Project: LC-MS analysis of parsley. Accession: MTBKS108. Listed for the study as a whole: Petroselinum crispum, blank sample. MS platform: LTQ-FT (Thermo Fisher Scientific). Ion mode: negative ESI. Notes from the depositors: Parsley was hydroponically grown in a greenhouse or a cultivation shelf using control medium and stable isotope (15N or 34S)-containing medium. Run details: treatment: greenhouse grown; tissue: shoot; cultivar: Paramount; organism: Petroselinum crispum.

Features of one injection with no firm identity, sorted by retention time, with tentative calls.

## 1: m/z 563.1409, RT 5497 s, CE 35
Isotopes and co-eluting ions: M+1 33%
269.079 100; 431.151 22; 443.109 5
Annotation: Ion formula probably C26H27O14-. A better scan would help confirm this. Some main peaks are unassigned, so the spectrum may be mixed.

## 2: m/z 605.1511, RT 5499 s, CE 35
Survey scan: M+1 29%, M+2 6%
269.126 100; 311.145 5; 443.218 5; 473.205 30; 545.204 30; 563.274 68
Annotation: Ion formula probably C28H29O15-. A better scan would help confirm this. Some main peaks are unassigned, so the spectrum may be mixed.

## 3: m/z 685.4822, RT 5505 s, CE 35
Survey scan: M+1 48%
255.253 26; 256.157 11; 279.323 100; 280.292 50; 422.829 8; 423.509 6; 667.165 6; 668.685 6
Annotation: Ion formula probably C38H70O8P-. A better scan would help confirm this. Some main peaks are unassigned, so the spectrum may be mixed.

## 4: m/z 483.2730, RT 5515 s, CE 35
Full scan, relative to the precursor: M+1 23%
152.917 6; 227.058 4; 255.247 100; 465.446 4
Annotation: Ion formula probably C22H44O9P-. A better scan would help confirm this. Some main peaks are unassigned, so the spectrum may be mixed.

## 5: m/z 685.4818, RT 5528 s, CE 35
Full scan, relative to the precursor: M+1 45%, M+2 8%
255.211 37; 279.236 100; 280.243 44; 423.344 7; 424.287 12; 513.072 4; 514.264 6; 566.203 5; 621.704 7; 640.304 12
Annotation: Ion formula probably C38H70O8P-.

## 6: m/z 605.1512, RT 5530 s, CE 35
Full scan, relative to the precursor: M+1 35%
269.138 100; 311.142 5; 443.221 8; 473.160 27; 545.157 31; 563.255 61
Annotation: Ion formula probably C28H29O15-. A better scan would help confirm this. Some main peaks are unassigned, so the spectrum may be mixed.

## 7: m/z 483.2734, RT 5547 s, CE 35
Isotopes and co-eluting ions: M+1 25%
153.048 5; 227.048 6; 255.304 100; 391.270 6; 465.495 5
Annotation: Ion formula probably C22H44O9P-.

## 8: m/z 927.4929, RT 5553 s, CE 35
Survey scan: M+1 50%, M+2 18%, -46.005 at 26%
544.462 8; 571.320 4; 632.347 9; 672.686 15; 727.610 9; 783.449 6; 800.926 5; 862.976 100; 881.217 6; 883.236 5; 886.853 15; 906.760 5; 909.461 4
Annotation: Ion formula probably C47H75O18-. A better scan would help confirm this. Some main peaks are unassigned, so the spectrum may be mixed.

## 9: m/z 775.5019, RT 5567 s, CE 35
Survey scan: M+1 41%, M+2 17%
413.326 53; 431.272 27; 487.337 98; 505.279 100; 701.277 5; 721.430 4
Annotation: Ion formula probably C44H71O11-. A better scan would help confirm this. Estimated probability 0.83.
Peak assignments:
  413.326: C24H45O5-
  505.279: C28H41O8-

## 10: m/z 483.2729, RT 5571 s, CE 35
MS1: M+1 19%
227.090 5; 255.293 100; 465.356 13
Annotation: Ion formula probably C22H44O9P-. A better scan would help confirm this. Some main peaks are unassigned, so the spectrum may be mixed.

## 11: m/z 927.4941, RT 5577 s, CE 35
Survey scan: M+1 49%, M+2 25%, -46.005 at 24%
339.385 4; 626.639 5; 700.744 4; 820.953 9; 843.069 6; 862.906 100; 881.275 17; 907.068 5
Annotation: Ion formula probably C47H75O18-. Some main peaks are unassigned, so the spectrum may be mixed.

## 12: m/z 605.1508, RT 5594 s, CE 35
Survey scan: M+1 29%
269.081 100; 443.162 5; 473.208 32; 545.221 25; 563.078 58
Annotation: Ion formula probably C28H29O15-. A better scan would help confirm this. Some main peaks are unassigned, so the spectrum may be mixed.

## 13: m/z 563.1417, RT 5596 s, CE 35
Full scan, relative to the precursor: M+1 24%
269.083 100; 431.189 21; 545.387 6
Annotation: Ion formula C26H27O14-; adduct and structure open. A better scan would help confirm this. Estimated probability 0.97.
Possible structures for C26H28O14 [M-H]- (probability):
  Apiin, O=c1cc(-c2ccc(O)cc2)oc2cc(OC3OC(CO)C(O)C(O)C3OC3OCC(O)(CO)C3O)cc(O)c12 0.12
  O=c1cc(-c2ccc(O)cc2)oc2cc(OC3OC(CO)C(OC4OCC(O)(CO)C4O)C(O)C3O)cc(O)c12 0.03
  not listed 0.85
Peak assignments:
  269.083: C16H13O4-

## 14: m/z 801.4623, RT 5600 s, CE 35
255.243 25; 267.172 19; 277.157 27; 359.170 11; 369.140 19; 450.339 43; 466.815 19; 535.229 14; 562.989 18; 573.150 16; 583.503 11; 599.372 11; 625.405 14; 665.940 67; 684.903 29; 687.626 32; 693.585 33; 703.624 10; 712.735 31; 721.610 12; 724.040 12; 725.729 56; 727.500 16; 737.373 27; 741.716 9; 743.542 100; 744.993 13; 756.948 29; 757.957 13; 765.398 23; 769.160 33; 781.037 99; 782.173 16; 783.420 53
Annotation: Ion formula probably C41H69O15-. A better scan would help confirm this. Some main peaks are unassigned, so the spectrum may be mixed.

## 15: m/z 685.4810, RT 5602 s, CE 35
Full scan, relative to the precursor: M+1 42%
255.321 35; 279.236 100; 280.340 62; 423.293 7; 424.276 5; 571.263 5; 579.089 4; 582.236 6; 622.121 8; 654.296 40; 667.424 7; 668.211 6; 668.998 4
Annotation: Ion formula probably C38H70O8P-. Some main peaks are unassigned, so the spectrum may be mixed.

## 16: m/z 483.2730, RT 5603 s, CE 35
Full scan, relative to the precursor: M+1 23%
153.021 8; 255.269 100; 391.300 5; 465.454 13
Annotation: A weak lead: LPG 16:0, C22H45O9P, [M-H]-. A better scan would help confirm this. Estimated probability 0.67.
Peak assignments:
  255.269: C17H35O-
